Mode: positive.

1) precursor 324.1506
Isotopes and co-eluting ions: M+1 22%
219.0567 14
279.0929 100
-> Best ion formula, uncertain: C20H23NOP+. (p = 0.59). Retention 6.1 min. Energy setting: 35.
Annotated peaks: 279.0929 C18H16OP+ (loss of C2H7N)

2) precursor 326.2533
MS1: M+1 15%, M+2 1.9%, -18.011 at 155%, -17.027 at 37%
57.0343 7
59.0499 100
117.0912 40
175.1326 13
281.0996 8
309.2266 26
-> [M+NH4]+ of C15H32O6; probably PPG (5), CC(O)COC(C)COC(C)COC(C)COC(C)CO or a near isomer. Class: Organooxygen compounds. (p = 0.88). Retention 6.2 min. Energy setting: 35.
Possible structures for C15H32O6 [M+NH4]+ (probability): 35% PPG (5), CC(O)COC(C)COC(C)COC(C)COC(C)CO; 9% OCCCOCCCOCCCOCCCOCCCO; 3% CC(O)COCC(C)OC(C)COCC(C)OC(C)CO; 53% none of these
Annotated peaks: 57.0343 C3H5O+; 59.0499 C3H7O+; 117.0912 C6H13O2+; 175.1326 C9H19O3+

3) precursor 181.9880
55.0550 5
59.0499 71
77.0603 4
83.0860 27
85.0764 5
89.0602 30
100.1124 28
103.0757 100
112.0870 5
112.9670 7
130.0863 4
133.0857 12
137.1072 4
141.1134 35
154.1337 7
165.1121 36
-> Not annotated. The spectrum may be mixed. Retention 6.2 min. Energy setting: 35.

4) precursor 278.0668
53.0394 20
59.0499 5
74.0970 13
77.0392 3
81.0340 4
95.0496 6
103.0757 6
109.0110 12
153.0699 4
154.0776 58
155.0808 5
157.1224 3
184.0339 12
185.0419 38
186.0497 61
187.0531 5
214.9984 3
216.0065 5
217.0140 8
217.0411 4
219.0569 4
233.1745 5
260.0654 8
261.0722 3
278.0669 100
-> Fragments with one fitting formula: 95.0496 C6H7O+, 81.0340 C5H5O+, 74.0970 C4H12N+. Candidate ion formulas, none certain: C14H16NOS2+ 0.08. The spectrum may be mixed. Retention 6.2 min. Energy setting: 35.

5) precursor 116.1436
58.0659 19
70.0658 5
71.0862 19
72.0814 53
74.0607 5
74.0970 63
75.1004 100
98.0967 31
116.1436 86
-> Best ion formula, uncertain: C7H18N+. The call may need more than this one scan. (p = 0.82) The spectrum may be mixed. Retention 6.2 min. Energy setting: 35.
Possible structures for C7H17N [M+H]+ (probability): 7% N,N-diethylpropan-2-amine, CCN(CC)C(C)C; 4% CCCN(CC)CC; 89% none of these
Annotated peaks: 58.0659 C3H8N+ (loss of C4H10); 71.0862 C5H11+ (loss of C2H7N); 72.0814 C4H10N+ (loss of C3H8); 74.0970 C4H12N+ (loss of C3H6); 116.1436 C7H18N+ precursor

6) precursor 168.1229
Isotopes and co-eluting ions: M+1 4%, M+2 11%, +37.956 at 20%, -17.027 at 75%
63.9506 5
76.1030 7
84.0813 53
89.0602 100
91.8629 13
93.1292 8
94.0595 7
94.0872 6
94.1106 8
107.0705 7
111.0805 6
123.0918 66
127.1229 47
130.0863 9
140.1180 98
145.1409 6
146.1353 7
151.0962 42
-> Losses from the precursor: NH3 to 151.0962. Fragments with one fitting formula: 140.1180 C7H14N3+, 123.0918 C7H11N2+, 107.0705 C4H11O3+. Retention 6.2 min. Energy setting: 35.

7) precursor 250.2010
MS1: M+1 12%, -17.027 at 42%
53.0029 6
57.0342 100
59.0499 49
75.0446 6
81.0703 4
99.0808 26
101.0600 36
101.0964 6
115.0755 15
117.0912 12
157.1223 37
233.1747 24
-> C12H28NO4+; most likely C12H24O4 as [M+NH4]+. No structure assigned. (p = 0.86). Retention 6.2 min. Energy setting: 35.
Annotated peaks: 53.0029 C3HO+; 57.0342 C3H5O+; 59.0499 C3H7O+; 75.0446 C3H7O2+; 81.0703 C6H9+; 99.0808 C6H11O+; 101.0600 C5H9O2+; 101.0964 C6H13O+; 115.0755 C6H11O2+; 117.0912 C6H13O2+; 157.1223 C9H17O2+ (loss of C3H11NO2); 233.1747 C12H25O4+ (loss of NH3)

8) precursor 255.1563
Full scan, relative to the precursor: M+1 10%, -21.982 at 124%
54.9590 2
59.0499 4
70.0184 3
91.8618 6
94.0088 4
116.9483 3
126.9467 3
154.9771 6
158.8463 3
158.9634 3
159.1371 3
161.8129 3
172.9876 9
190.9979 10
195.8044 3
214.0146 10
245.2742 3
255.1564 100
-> Composition C12H24NaO4+; not identified further. Another ion of the same compound would help confirm this. Retention 6.2 min. Energy setting: 35.

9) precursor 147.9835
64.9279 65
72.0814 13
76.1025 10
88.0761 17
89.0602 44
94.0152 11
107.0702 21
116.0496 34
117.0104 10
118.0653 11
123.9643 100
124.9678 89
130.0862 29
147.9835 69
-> Reads as inorganic or metal-containing ion. (p = 0.80). Retention 6.2 min. Energy setting: 35.

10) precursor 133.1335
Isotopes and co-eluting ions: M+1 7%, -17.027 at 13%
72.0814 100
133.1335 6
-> C6H17N2O+; most likely C6H16N2O as [M+H]+. No structure assigned. This scan alone may not settle the call. (p = 0.81). Retention 6.2 min. Energy setting: 35.
Possible structures for C6H16N2O [M+H]+ (probability): 5% 2-(dimethylamino)-N,N-dimethylethanamine oxide, CN(C)CC[N+](C)(C)[O-] (in silico); 5% 2-[2-(dimethylamino)ethoxy]ethanamine, CN(C)CCOCCN; 90% none of these
Annotated peaks: 72.0814 C4H10N+ (loss of C2H7NO); 133.1335 C6H17N2O+ precursor

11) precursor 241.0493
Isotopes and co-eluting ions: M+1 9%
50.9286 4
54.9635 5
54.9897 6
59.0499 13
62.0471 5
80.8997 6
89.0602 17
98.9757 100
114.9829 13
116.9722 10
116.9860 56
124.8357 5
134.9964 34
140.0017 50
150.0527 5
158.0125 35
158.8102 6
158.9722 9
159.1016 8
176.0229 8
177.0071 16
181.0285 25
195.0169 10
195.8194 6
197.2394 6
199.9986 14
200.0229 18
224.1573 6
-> Likely calcium adduct ion: CaC8H13N2O4+. (p = 0.88). Retention 6.2 min. Energy setting: 35.

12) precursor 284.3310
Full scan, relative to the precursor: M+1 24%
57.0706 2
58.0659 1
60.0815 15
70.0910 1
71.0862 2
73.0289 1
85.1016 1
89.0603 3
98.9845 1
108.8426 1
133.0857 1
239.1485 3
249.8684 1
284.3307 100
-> [M]+ of C19H42N; a weak lead is cetrimonium, CCCCCCCCCCCCCCCC[N+](C)(C)C or something close to it. Class: Organonitrogen compounds. This scan alone may not settle the call. (p = 0.57). Retention 6.3 min. Energy setting: 35.
Possible structures for C19H42N [M]+ (probability): 35% cetrimonium, CCCCCCCCCCCCCCCC[N+](C)(C)C; 65% none of these
Annotated peaks: 57.0706 C4H9+; 58.0659 C3H8N+; 60.0815 C3H10N+; 71.0862 C5H11+; 85.1016 C6H13+; 284.3307 C19H42N+ precursor

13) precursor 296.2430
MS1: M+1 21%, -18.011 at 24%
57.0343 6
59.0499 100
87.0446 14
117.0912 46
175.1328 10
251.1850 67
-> Best ion formula, uncertain: C14H34NO5+. (p = 0.71). Retention 6.3 min. Energy setting: 35.
Possible structures for C14H30O5 [M+NH4]+ (probability): 27% CCOCC(C)OCC(C)OCC(C)OCC(C)O; 8% 2-[2-[2-(2-ethoxypropoxy)propoxy]propoxy]propan-1-ol, CCOC(C)COC(C)COC(C)COC(C)CO; 3% CCOCCCOCCCOCCCOCCCO (in silico); 62% none of these
Annotated peaks: 57.0343 C3H5O+; 59.0499 C3H7O+; 87.0446 C4H7O2+; 117.0912 C6H13O2+; 251.1850 C12H27O5+ (loss of C2H7N)

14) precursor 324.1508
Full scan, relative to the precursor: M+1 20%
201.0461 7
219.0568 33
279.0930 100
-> Best ion formula, uncertain: C20H23NOP+. (p = 0.59). Retention 6.3 min. Energy setting: 35.
Annotated peaks: 201.0461 C12H10OP+; 279.0930 C18H16OP+ (loss of C2H7N)

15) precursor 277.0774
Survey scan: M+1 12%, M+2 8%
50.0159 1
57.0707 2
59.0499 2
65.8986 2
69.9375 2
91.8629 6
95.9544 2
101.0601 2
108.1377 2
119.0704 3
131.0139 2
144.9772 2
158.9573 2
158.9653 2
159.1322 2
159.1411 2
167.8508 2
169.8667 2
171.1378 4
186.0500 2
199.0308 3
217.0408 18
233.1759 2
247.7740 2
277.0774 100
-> Losses from the precursor: C6H6 to 199.0308. Retention 6.3 min. Energy setting: 35.

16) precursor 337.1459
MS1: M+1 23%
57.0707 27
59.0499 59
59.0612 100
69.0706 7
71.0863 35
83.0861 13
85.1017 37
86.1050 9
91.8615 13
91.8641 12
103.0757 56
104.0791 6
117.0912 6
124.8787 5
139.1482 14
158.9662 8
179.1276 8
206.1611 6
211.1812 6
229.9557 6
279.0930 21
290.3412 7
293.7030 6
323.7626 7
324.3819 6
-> Fragments with one fitting formula: 139.1482 C10H19+, 117.0912 C6H13O2+, 103.0757 C5H11O2+, 85.1017 C6H13+, 83.0861 C6H11+. Retention 6.3 min. Energy setting: 35.

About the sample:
MS platform: Thermo Q Exactive Orbitrap
This injection: run type: blank
Data set: Metabolomic analysis of Axon Regeneration in Xenopus laevis Retina
Repository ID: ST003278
